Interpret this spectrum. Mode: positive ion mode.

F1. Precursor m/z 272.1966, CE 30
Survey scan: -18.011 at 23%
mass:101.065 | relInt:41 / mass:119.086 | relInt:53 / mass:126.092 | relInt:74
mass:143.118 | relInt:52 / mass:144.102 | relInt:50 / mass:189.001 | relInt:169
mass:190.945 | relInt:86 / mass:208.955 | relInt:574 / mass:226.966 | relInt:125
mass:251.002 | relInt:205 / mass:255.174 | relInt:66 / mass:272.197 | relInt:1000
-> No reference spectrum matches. No confident formula. RT 168 s.

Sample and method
Study organism: Reticulitermes speratus
Mass spectrometer: Q Exactive
Run details: tissue: Secondary queen midgut content; organism: Reticulitermes speratus; isolate: SQMC_MT548; sex: female
